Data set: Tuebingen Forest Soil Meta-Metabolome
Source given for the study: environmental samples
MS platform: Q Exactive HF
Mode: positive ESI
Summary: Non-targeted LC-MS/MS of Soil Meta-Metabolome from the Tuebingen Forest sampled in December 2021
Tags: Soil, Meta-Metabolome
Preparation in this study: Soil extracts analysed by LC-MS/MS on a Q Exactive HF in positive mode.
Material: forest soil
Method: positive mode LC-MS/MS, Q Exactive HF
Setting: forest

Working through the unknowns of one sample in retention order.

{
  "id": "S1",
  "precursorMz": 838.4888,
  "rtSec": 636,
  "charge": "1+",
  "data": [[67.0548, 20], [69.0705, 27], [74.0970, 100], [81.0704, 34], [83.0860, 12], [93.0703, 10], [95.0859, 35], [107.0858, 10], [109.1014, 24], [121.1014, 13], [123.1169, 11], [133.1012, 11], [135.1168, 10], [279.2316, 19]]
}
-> Fragments with one fitting formula: 123.1169 C9H15+, 109.1014 C8H13+, 95.0859 C7H11+, 83.0860 C6H11+, 81.0704 C6H9+.

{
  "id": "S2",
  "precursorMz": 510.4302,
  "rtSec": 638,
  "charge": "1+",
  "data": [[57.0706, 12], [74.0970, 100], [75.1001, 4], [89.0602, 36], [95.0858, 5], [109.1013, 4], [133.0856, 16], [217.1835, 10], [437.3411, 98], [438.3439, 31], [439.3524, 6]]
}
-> Tentative composition C34H56NO2+. Another ion of the same compound would help confirm this. Estimated probability 0.69.

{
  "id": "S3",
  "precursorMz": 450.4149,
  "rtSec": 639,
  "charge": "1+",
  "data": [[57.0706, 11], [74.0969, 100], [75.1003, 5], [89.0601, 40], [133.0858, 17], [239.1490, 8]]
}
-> Tentative composition C25H56NO5+. Estimated probability 0.66.

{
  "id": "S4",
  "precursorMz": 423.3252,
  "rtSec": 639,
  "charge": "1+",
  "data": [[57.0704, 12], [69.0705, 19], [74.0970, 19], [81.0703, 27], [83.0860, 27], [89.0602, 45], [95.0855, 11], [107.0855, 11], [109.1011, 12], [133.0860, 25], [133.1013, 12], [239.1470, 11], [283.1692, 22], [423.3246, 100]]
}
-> Tentative composition C29H43O2+. Estimated probability 0.65.

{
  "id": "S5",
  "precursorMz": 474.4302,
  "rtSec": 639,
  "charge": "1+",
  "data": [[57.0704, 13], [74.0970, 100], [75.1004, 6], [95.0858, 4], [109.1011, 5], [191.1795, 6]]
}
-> Tentative composition C31H56NO2+. Estimated probability 0.73.

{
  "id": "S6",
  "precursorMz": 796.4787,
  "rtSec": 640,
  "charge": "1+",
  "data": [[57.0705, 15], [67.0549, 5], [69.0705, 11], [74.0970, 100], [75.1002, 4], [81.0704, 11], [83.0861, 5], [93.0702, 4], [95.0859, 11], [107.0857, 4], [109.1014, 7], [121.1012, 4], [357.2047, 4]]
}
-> Fragments with one fitting formula: 109.1014 C8H13+, 95.0859 C7H11+.

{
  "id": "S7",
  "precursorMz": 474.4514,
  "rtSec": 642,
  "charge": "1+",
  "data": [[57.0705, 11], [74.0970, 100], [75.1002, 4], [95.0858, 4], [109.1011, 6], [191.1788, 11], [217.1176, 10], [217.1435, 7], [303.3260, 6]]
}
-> Tentative composition C28H60NO4+. A better scan would help confirm this. Estimated probability 0.80.

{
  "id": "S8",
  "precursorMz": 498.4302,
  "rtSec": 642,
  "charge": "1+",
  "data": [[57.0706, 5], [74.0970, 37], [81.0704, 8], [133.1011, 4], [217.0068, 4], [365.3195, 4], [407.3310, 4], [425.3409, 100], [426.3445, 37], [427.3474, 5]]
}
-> Composition C33H56NO2+; not identified further. A better scan would help confirm this. Estimated probability 0.97.
